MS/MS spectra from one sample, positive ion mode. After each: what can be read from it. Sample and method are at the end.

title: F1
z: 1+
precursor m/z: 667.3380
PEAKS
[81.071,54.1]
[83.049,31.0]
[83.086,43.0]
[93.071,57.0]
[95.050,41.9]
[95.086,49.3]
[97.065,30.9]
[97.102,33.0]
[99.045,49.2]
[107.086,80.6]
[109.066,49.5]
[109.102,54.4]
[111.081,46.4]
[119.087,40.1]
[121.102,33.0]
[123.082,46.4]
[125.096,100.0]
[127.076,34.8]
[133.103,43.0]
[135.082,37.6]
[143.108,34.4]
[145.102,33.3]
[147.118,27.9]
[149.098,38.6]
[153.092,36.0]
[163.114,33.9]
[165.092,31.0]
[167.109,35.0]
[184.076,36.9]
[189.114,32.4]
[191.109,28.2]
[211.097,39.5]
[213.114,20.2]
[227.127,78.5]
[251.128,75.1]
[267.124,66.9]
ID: Fragments with one fitting formula: 147.118 C11H15+, 143.108 C8H15O2+, 127.076 C7H11O2+, 119.087 C9H11+, 111.081 C7H11O+, 109.102 C8H13+, 109.066 C7H9O+, 107.086 C8H11+, 99.045 C5H7O2+, 97.102 C7H13+, 95.086 C7H11+, 95.050 C6H7O+, 93.071 C7H9+, 83.086 C6H11+, 81.071 C6H9+. Formula: undetermined. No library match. Observed at 281 s.

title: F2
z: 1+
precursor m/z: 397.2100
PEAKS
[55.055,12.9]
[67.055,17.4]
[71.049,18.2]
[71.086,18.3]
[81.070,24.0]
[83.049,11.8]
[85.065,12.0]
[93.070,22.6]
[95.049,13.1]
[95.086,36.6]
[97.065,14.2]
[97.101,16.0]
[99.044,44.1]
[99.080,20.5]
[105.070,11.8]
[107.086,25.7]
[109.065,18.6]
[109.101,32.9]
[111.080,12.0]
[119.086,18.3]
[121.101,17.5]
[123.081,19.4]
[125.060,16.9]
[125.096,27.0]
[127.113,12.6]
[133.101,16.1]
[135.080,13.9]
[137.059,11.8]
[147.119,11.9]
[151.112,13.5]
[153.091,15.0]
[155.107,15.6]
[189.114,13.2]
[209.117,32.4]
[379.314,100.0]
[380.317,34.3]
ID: Fragments with one fitting formula: 119.086 C9H11+, 109.101 C8H13+, 107.086 C8H11+, 105.070 C8H9+, 97.101 C7H13+, 95.086 C7H11+, 93.070 C7H9+, 81.070 C6H9+, 71.086 C5H11+, 67.055 C5H7+, 55.055 C4H7+. Formula: undetermined. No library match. Observed at 291 s.

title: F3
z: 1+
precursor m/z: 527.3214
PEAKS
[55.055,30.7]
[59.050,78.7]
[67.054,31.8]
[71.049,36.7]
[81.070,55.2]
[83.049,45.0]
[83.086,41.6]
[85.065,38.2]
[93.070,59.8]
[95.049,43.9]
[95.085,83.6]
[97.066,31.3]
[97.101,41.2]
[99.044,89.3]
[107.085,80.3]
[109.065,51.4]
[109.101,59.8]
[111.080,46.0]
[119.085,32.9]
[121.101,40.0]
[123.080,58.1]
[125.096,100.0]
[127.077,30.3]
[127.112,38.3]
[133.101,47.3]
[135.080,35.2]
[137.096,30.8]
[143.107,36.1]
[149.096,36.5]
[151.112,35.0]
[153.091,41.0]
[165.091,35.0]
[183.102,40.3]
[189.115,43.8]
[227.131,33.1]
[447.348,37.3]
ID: Ion formula probably C28H47O9+. Another ion of the same compound would help confirm this. Observed at 291 s.
Peak assignments: 55.055 C4H7+; 59.050 C3H7O+; 67.054 C5H7+; 71.049 C4H7O+; 81.070 C6H9+; 83.049 C5H7O+; 83.086 C6H11+; 85.065 C5H9O+; 93.070 C7H9+; 95.049 C6H7O+; 95.085 C7H11+; 97.066 C6H9O+; 97.101 C7H13+; 99.044 C5H7O2+; 107.085 C8H11+; 109.065 C7H9O+; 109.101 C8H13+; 111.080 C7H11O+; 119.085 C9H11+; 127.112 C8H15O+; 137.096 C9H13O+; 143.107 C8H15O2+; 151.112 C10H15O+; 165.091 C10H13O2+; 183.102 C10H15O3+

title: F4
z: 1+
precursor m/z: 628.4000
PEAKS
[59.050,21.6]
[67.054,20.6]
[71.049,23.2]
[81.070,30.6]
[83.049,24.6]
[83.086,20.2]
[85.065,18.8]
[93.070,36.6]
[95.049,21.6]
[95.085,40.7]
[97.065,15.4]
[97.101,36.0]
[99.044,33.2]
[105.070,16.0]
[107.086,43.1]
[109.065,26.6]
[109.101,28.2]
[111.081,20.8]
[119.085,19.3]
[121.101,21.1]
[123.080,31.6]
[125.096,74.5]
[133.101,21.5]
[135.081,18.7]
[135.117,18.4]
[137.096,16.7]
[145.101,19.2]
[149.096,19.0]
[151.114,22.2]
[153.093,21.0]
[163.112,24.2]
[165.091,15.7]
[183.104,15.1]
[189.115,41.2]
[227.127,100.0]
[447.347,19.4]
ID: Fragments with one fitting formula: 145.101 C11H13+, 135.117 C10H15+, 119.085 C9H11+, 109.101 C8H13+, 107.086 C8H11+, 105.070 C8H9+, 97.101 C7H13+, 95.085 C7H11+, 93.070 C7H9+, 83.086 C6H11+, 81.070 C6H9+, 67.054 C5H7+, 59.050 C3H7O+. Formula candidates: C40H54NO5+ 0.11. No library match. Observed at 300 s.

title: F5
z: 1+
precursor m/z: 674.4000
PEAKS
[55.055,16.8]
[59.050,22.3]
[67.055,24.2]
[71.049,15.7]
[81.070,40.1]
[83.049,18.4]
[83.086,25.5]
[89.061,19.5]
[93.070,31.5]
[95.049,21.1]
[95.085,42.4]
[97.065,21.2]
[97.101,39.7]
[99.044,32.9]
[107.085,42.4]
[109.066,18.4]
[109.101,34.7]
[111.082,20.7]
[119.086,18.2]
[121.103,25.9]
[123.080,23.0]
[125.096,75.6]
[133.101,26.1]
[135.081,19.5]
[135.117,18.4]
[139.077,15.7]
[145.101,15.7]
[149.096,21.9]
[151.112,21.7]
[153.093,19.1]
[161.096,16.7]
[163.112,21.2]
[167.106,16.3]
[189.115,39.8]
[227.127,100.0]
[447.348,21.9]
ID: Fragments with one fitting formula: 145.101 C11H13+, 135.117 C10H15+, 119.086 C9H11+, 111.082 C7H11O+, 109.101 C8H13+, 109.066 C7H9O+, 107.085 C8H11+, 97.101 C7H13+, 95.085 C7H11+, 93.070 C7H9+, 89.061 C4H9O2+, 83.086 C6H11+, 81.070 C6H9+, 67.055 C5H7+, 59.050 C3H7O+, 55.055 C4H7+. Possible markers: 89.061 (polyethylene glycol unit). Formula candidates: C34H61NO10P+ 0.13. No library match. Observed at 301 s.

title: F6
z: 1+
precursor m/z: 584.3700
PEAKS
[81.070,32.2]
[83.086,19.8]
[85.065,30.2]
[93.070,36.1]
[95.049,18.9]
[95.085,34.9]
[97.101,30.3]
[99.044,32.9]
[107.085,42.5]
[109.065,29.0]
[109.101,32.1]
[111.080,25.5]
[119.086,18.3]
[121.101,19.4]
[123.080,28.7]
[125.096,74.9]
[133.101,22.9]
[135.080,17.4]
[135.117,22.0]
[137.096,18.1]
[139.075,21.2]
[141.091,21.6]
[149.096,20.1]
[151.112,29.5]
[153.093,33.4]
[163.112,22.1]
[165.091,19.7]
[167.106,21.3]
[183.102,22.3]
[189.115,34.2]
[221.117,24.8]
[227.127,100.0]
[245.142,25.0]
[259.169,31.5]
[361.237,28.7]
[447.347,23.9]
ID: Fragments with one fitting formula: 135.117 C10H15+, 119.086 C9H11+, 109.101 C8H13+, 107.085 C8H11+, 97.101 C7H13+, 95.085 C7H11+, 93.070 C7H9+, 83.086 C6H11+, 81.070 C6H9+. Formula: undetermined. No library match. Observed at 304 s.

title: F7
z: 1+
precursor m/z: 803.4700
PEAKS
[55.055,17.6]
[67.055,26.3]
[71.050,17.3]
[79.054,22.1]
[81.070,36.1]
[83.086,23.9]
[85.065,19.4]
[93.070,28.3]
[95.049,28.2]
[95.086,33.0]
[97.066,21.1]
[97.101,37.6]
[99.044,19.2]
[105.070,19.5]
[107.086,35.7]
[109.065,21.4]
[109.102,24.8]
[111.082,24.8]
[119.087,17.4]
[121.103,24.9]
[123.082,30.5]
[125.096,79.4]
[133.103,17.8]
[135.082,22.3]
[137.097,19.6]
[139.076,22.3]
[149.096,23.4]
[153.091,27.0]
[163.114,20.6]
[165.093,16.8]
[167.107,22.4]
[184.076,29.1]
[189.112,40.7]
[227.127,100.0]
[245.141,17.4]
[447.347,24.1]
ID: Fragments with one fitting formula: 111.082 C7H11O+, 109.102 C8H13+, 107.086 C8H11+, 105.070 C8H9+, 97.101 C7H13+, 97.066 C6H9O+, 95.086 C7H11+, 93.070 C7H9+, 83.086 C6H11+, 81.070 C6H9+, 79.054 C6H7+, 71.050 C4H7O+, 67.055 C5H7+, 55.055 C4H7+. Formula: undetermined. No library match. Observed at 304 s.

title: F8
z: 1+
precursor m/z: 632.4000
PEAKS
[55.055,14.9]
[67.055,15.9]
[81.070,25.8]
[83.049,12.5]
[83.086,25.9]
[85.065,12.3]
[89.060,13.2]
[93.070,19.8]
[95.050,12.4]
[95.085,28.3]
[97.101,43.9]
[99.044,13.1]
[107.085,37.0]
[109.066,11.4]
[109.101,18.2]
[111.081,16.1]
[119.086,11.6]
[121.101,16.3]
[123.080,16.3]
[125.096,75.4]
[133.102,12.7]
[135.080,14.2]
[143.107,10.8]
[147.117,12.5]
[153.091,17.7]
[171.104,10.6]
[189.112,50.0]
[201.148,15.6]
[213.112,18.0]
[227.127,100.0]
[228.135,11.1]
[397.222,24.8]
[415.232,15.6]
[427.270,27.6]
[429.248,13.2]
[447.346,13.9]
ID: Ion formula probably C32H58NO11+. Observed at 305 s.
Peak assignments: 55.055 C4H7+; 67.055 C5H7+; 81.070 C6H9+; 83.049 C5H7O+; 83.086 C6H11+; 85.065 C5H9O+; 89.060 C4H9O2+; 93.070 C7H9+; 95.050 C6H7O+; 95.085 C7H11+; 97.101 C7H13+; 99.044 C5H7O2+; 107.085 C8H11+; 109.066 C7H9O+; 109.101 C8H13+; 111.081 C7H11O+; 119.086 C9H11+; 143.107 C8H15O2+; 147.117 C11H15+; 189.112 C9H17O4+; 201.148 C11H21O3+; 213.112 C11H17O4+; 227.127 C12H19O4+; 397.222 C21H33O7+; 415.232 C21H35O8+; 427.270 C23H39O7+; 429.248 C22H37O8+; 447.346 C28H47O4+ (loss of C4H11NO7)

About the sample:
Source: Homo sapiens
MS platform: Q Exactive
Preparation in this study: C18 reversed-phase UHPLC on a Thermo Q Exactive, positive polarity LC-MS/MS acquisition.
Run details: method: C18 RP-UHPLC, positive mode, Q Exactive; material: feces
Title: ONR HumanStudy
